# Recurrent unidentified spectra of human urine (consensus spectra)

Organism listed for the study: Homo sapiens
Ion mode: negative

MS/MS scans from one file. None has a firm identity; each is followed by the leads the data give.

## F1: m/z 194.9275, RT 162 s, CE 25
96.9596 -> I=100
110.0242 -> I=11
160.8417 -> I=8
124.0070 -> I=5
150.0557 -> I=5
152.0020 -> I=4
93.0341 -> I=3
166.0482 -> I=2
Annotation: Likely inorganic or metal-containing ion.

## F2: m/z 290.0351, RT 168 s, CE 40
210.0773 -> I=100 "C10H12NO4- loss of SO3"
79.9573 -> I=55
149.0607 -> I=52 "C9H9O2-"
134.0372 -> I=45 "C8H6O2-•"
135.0451 -> I=45 "C8H7O2-"
74.0246 -> I=38 "C2H4NO2-"
123.0450 -> I=32 "C7H7O2-"
193.0507 -> I=21 "C10H9O4- loss of H3NO3S"
151.0638 -> I=18 "C8H9NO2-•"
136.0529 -> I=17 "C8H8O2-•"
165.0557 -> I=10 "C9H9O3-"
108.0216 -> I=10
245.0128 -> I=8 "C9H9O6S- loss of CH3NO"
72.0090 -> I=8 "C2H2NO2-"
166.0873 -> I=7 "C9H12NO2-"
229.0178 -> I=6 "C9H9O5S- loss of CH3NO2"
150.0560 -> I=6 "C8H8NO2-"
129.1032 -> I=6
Annotation: C10H12NO7S-; most likely C10H13NO7S as [M-H]-. No structure assigned.
Ranked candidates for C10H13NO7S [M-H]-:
0.16 2-amino-3-(3-methoxy-4-sulfooxyphenyl)propanoic acid, COc1cc(CC(N)C(=O)O)ccc1OS(=O)(=O)O
0.12 a-Methyldopa mono-O-sulfate, CC(N)(Cc1ccc(O)c(OS(=O)(=O)O)c1)C(=O)O
0.04 COc1ccc(CC(N)C(=O)O)cc1OS(=O)(=O)O (in silico)
0.68 not listed

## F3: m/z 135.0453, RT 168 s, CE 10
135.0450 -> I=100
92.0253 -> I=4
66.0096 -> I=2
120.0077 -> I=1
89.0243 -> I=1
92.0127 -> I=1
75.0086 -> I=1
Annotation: No formula scored well. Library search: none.

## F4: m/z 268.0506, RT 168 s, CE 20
268.0499 -> I=100 "precursor"
124.0072 -> I=3 "C2H6NO3S-"
135.0311 -> I=2 "C4H7O5-"
136.0342 -> I=1
250.0391 -> I=1 "C8H12NO6S- loss of H2O"
154.0145 -> I=1 "C6H4NO4-"
182.0128 -> I=1 "C4H8NO5S- loss of C4H6O2"
188.0829 -> I=1
Annotation: Best ion formula, uncertain: C8H14NO7S-.

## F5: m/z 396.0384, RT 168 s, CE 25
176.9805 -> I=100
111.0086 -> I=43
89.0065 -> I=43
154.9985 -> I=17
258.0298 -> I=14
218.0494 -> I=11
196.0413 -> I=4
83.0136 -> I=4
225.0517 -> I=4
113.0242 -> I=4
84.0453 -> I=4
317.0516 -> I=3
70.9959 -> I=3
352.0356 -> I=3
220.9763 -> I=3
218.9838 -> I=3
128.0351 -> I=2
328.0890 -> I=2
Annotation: Fragments with one fitting formula: 111.0086 C5H3O3-. No formula scored well. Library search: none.

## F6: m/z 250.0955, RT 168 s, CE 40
149.0468 -> I=100 "C6H5N4O-"
207.0888 -> I=84 "C9H11N4O2- loss of HNCO"
122.0359 -> I=65 "C5H4N3O-"
250.0948 -> I=46 "precursor"
152.0829 -> I=46 "C7H10N3O- loss of C3H2N2O2"
192.0527 -> I=42 "C7H6N5O2- loss of C3H6O"
122.0233 -> I=33 "C4H2N4O-•"
67.0300 -> I=26 "C3H3N2-"
94.0410 -> I=13 "C4H4N3-"
92.0253 -> I=9 "C4H2N3-"
95.0250 -> I=6 "C4H3N2O-"
190.0372 -> I=5 "C7H4N5O2- loss of C3H8O"
121.0155 -> I=3
123.0311 -> I=3
234.0635 -> I=2
106.0410 -> I=2
149.0103 -> I=2
Annotation: C10H12N5O3-; most likely C10H13N5O3 as [M-H]-. No structure assigned.
Ranked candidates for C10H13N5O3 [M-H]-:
0.10 CCC(O)c1nc2c(=O)[nH]c(N)nc2n(C)c1=O
0.90 not listed

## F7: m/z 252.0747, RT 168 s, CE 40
176.0577 -> I=100 "C7H6N5O- loss of C2H4O3"
207.0398 -> I=92
124.0073 -> I=84
138.0420 -> I=80
166.0733 -> I=77 "C6H8N5O- loss of C3H2O3"
133.0518 -> I=68
164.0577 -> I=63 "C6H6N5O- loss of C3H4O3"
144.0301 -> I=47 "C5H6NO4-"
222.0634 -> I=44 "C8H8N5O3- loss of CH2O"
194.0683 -> I=42 "C7H8N5O2- loss of C2H2O2"
108.0453 -> I=34 "C6H6NO-"
204.0527 -> I=33 "C8H6N5O2- loss of CH4O2"
137.0355 -> I=33 "C6H5N2O2-"
66.0096 -> I=31
161.0468 -> I=29 "C7H5N4O- loss of C2H5NO3"
124.0515 -> I=28 "C5H6N3O-"
110.0246 -> I=27 "C5H4NO2-"
150.0420 -> I=26 "C5H4N5O-"
Annotation: Best ion formula, uncertain: C9H10N5O4-.

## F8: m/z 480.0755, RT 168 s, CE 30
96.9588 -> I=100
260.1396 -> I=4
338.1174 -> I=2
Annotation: Likely inorganic or metal-containing ion.

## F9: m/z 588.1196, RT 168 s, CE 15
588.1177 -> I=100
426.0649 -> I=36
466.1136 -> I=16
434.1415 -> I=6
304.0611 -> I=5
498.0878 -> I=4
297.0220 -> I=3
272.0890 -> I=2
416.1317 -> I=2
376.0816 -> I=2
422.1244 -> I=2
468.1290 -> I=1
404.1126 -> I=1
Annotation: Neutral losses: C6H10O5 to 426.0649. Ranked ion formulas (unconfirmed): C27H26NO12S-, score 0.37. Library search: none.

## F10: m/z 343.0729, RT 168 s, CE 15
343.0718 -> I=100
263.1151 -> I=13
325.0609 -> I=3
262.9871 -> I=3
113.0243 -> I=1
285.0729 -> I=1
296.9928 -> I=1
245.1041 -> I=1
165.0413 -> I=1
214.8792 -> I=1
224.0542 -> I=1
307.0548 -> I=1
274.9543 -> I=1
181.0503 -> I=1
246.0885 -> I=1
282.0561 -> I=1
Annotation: Neutral losses: H2O to 325.0609. Ranked ion formulas (unconfirmed): C11H21O8P2-, score 0.53; C12H15N4O6S-, score 0.44. If right, neutral C11H22O8P2, [M-H]-. Assuming C11H21O8P2-: fragment formulas: 325.0609 C11H19O7P2-, 262.9871 C8H9O6P2-, 181.0503 C9H9O4-, 113.0243 C5H5O3-. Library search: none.

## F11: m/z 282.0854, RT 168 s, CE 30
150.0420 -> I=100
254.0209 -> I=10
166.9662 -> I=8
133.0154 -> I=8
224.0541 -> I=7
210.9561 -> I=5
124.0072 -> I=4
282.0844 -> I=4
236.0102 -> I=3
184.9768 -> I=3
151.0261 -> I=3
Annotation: Neutral losses: C5H8O4 to 150.0420. Ranked ion formulas (unconfirmed): C10H20NO4S2-, score 0.37. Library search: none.

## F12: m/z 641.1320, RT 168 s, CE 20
302.0506 -> I=100 "C11H12NO9-"
240.0501 -> I=67 "C10H10NO6-"
320.0613 -> I=35 "C11H14NO10-"
96.9584 -> I=10
303.0540 -> I=8
284.0404 -> I=5 "C11H10NO8-"
241.0533 -> I=4
110.0230 -> I=3
128.0335 -> I=3
342.0427 -> I=2
321.0647 -> I=2
Annotation: Best ion formula, uncertain: C22H29N2O20-. Likely class: Carboxylic acids and derivatives.

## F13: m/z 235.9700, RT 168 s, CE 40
140.9889 -> I=100 "C5H3NO2S-•"
79.9572 -> I=11
80.9650 -> I=8 "HO3S-"
156.0124 -> I=5 "C6H6NO2S- loss of SO3"
91.9313 -> I=2
108.0089 -> I=2
Annotation: Best ion formula, uncertain: C6H6NO5S2-.

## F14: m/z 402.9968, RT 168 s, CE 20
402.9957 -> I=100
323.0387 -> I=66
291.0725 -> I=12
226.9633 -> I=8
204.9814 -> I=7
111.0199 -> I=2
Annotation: Neutral losses: SO3 to 323.0387, C6H8O6 to 226.9633. Ranked ion formulas (unconfirmed): C9H13N2O12P2-, score 0.39. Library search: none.

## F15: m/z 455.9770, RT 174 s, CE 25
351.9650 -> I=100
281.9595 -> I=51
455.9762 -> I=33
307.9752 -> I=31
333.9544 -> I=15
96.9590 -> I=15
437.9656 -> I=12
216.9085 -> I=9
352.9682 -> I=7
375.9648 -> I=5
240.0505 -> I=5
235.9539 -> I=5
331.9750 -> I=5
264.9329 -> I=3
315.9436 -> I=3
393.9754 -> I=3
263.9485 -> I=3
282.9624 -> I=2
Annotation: Likely inorganic or metal-containing ion.

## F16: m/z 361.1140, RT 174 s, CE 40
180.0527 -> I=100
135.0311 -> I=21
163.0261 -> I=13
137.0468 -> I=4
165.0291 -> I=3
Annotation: Best ion formula, uncertain: C15H21O10-. The call may need more than this one scan. Much of the strong signal is not assigned to this ion.

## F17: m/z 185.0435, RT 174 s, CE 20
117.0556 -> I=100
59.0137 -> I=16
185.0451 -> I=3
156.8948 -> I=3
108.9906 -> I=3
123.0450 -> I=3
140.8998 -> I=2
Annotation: Fragments with one fitting formula: 117.0556 C5H9O3-, 59.0137 C2H3O2-. No formula scored well. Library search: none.

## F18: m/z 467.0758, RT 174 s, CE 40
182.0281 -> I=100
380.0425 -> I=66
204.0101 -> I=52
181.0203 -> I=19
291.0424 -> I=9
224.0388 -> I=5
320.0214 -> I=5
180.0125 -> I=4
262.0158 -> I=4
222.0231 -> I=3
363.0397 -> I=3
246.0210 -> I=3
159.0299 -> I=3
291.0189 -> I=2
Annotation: Ranked ion formulas (unconfirmed): C19H19N2O10S-, score 0.18. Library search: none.

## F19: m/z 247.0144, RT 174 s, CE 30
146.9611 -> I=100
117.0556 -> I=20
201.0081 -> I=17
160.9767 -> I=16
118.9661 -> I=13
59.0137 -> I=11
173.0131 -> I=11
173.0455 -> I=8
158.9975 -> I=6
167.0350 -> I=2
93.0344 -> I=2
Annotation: Neutral losses: CH2O2 to 201.0081, C2H2O3 to 173.0131. Fragments with one fitting formula: 59.0137 C2H3O2-. No formula scored well. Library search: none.

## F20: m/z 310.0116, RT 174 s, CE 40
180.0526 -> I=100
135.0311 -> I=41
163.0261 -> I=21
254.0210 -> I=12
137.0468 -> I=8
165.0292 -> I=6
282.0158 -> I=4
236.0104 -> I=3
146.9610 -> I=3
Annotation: No formula scored well. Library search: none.

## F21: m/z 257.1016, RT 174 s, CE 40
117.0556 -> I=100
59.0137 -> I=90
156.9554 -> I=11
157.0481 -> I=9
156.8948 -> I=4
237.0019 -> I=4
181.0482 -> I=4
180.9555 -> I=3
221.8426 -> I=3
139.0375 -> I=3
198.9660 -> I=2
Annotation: Fragments with one fitting formula: 117.0556 C5H9O3-, 59.0137 C2H3O2-. No formula scored well. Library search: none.

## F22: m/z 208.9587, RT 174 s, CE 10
208.9585 -> I=100 "precursor"
129.0014 -> I=11 "C5H5O2S- loss of SO3"
180.9635 -> I=4 "C4H5O4S2- loss of CO"
89.0243 -> I=1 "C3H5O3-"
59.0137 -> I=1 "C2H3O2-"
80.9651 -> I=1 "HO3S-"
101.0065 -> I=1 "C4H5OS-"
71.0137 -> I=1 "C3H3O2-"
165.0669 -> I=1
163.0611 -> I=1
Annotation: C5H5O5S2-; most likely C5H6O5S2 as [M-H]-. No structure assigned.

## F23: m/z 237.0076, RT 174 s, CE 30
166.0480 -> I=100
120.9959 -> I=84 "C3H5O3S-"
96.9595 -> I=81 "HO4S-"
115.0031 -> I=50 "C4H3O4-"
71.0133 -> I=22 "C3H3O2-"
152.9170 -> I=17
194.0431 -> I=15
105.0010 -> I=10 "C3H5O2S-"
138.0166 -> I=7
136.9318 -> I=7
148.9908 -> I=7 "C4H5O4S- loss of C3H4O3"
156.8943 -> I=7
148.0375 -> I=7
128.0348 -> I=6
116.9278 -> I=6
180.0520 -> I=5
164.8949 -> I=5
164.0322 -> I=5
Annotation: The ion is C7H9O7S-.

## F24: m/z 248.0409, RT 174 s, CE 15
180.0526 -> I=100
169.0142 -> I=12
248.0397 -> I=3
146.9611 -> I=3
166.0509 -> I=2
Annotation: Ranked ion formulas (unconfirmed): C8H10NO8-, score 0.84. If right, neutral C8H11NO8, [M-H]-. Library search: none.

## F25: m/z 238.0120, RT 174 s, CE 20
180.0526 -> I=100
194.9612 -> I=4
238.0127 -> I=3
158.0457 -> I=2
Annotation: Best ion formula, uncertain: C7H9O7S-. The selected precursor is its M+1 isotope peak.
